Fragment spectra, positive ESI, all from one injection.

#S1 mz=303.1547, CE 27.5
dominant [over 50%]: 71.050 [C4H7O+] 98.061 [C5H8NO+] 303.155 [C13H23N2O6+ precursor]
major [15 to 50%]: 99.044 [C5H7O2+] 116.071 [C5H10NO2+] 235.107 [C12H15N2O3+ (loss of CH8O3)]
minor [4 to 15%]: 55.019 [C3H3O+] 70.066 [C4H8N+] 110.060 [C6H8NO+] 138.055 [C7H8NO2+] 140.071 [C7H10NO2+] 142.086 [C7H12NO2+] 152.070 [C8H10NO2+] 176.070 [C10H10NO2+] 178.086 [C10H12NO2+] 188.092 [C8H14NO4+] 190.086 [C11H12NO2+] 218.081 [C12H12NO3+ (loss of CH11NO3)] 238.107 [C12H16NO4+ (loss of CH7NO2)] 250.107 [C13H16NO4+ (loss of 2 H2O + NH3)] 285.145 [C13H21N2O5+ (loss of H2O)]
trace [up to 4%]: 114.055 [C5H8NO2+] 115.087 [C5H11N2O+] 124.076 [C7H10NO+] 148.075 [C9H10NO+] 175.119
Result: Tentatively Mycosporine glutaminol, COC1=C(NC(CO)CCC(N)=O)CC(O)(CO)CC1=O (C13H22N2O6, [M+H]+).
Ranked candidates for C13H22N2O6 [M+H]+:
- Mycosporine glutaminol, COC1=C(NC(CO)CCC(N)=O)CC(O)(CO)CC1=O: 62%
- Mycosporine-ornithine, COC1=C(NCCCC(N)C(=O)O)CC(O)(CO)CC1=O: 7%
- none of these: 31%

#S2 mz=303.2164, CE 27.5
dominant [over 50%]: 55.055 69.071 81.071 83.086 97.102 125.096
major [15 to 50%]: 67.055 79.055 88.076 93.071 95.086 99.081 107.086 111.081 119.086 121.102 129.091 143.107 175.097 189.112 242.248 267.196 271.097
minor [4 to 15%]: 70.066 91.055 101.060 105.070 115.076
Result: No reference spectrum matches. No formula scored well. Neutral losses: 2 H2O to 267.196. By mass alone: 143.107 C8H15O2+, 129.091 C7H13O2+, 125.096 C8H13O+, 121.102 C9H13+, 119.086 C9H11+, 115.076 C6H11O2+, 111.081 C7H11O+, 105.070 C8H9+, 101.060 C5H9O2+, 99.081 C6H11O+, 97.102 C7H13+, 95.086 C7H11+, 93.071 C7H9+, 91.055 C7H7+, 88.076 C4H10NO+, 83.086 C6H11+, 81.071 C6H9+, 70.066 C4H8N+.

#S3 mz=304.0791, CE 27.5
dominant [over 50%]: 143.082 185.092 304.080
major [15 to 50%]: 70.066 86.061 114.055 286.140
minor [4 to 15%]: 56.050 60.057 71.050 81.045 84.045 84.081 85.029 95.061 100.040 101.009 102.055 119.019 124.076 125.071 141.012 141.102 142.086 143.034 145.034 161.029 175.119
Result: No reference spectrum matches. No formula scored well. By mass alone: 143.082 C6H11N2O2+, 143.034 C6H7O4+, 142.086 C7H12NO2+, 141.102 C7H13N2O+, 125.071 C6H9N2O+, 124.076 C7H10NO+, 114.055 C5H8NO2+, 102.055 C4H8NO2+, 100.040 C4H6NO2+, 95.061 C5H7N2+, 86.061 C4H8NO+, 85.029 C4H5O2+, 81.045 C4H5N2+.

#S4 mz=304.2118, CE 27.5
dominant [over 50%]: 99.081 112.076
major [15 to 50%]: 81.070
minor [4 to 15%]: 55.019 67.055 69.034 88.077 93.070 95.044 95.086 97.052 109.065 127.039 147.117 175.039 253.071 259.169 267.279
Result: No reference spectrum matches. Ranked ion formulas (unconfirmed): C15H30NO5+, score 0.83. If C15H30NO5+: assigned ions: 147.117 C11H15+, 127.039 C6H7O3+, 112.076 C6H10NO+, 109.065 C7H9O+, 99.081 C6H11O+, 95.086 C7H11+, 93.070 C7H9+, 88.077 C4H10NO+, 81.070 C6H9+, 69.034 C4H5O+, 67.055 C5H7+, 55.019 C3H3O+.

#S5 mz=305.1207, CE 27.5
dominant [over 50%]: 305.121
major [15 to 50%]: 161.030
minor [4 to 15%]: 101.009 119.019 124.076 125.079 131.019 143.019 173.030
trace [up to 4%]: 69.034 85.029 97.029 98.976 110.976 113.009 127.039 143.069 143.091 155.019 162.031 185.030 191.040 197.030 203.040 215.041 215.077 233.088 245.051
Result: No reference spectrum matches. No formula scored well. Neutral losses: C6H10O5 to 143.069. By mass alone: 127.039 C6H7O3+, 124.076 C7H10NO+, 85.029 C4H5O2+.

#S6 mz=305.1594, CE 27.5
dominant [over 50%]: 71.050 [C4H7O+] 74.061 95.050 [C6H7O+] 107.086 [C8H11+] 125.096 [C8H13O+] 143.107 [C8H15O2+] 167.107 [C10H15O2+]
major [15 to 50%]: 57.034 [C3H5O+] 69.034 [C4H5O+] 81.034 [C5H5O+] 81.071 [C6H9+] 85.029 [C4H5O2+] 85.065 [C5H9O+] 97.029 [C5H5O2+] 97.102 [C7H13+] 103.039 [C4H7O3+] 107.049 [C7H7O+] 116.071 120.066 123.044 [C7H7O2+] 127.039 [C6H7O3+] 144.066 144.102 153.055 [C8H9O3+]
minor [4 to 15%]: 83.050 [C5H7O+] 83.086 [C6H11+] 126.092 153.019 [C7H5O4+]
Result: Composition C14H25O7+; not identified further.

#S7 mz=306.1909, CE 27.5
dominant [over 50%]: 55.055 [C4H7+] 69.070 [C5H9+] 70.066 [C4H8N+] 81.070 [C6H9+] 83.086 [C6H11+] 115.076 [C6H11O2+] 129.091 [C7H13O2+] 289.178 292.074
major [15 to 50%]: 65.074 79.055 [C6H7+] 91.055 [C7H7+] 93.070 [C7H9+] 95.086 [C7H11+] 97.065 [C6H9O+] 107.086 [C8H11+] 111.081 [C7H11O+] 137.060 [C8H9O2+] 147.025 247.076 264.079
Result: Ion formula probably C14H28NO6+.

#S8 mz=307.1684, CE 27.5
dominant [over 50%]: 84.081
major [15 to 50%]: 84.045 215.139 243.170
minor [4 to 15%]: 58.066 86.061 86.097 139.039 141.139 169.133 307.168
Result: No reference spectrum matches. Ranked ion formulas (unconfirmed): C13H27N2O4S+, score 0.82. The first would be C13H26N2O4S as [M+H]+. If C13H27N2O4S+: main product ions: 243.170 C12H23N2O3+, 215.139 C10H19N2O3+, 169.133 C9H17N2O+, 141.139 C8H17N2+, 139.039 C7H7O3+, 86.097 C5H12N+, 86.061 C4H8NO+, 84.081 C5H10N+, 84.045 C4H6NO+, 58.066 C3H8N+.

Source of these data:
Study organism: Callistemon rigidus
MS platform: Q Exactive
Project: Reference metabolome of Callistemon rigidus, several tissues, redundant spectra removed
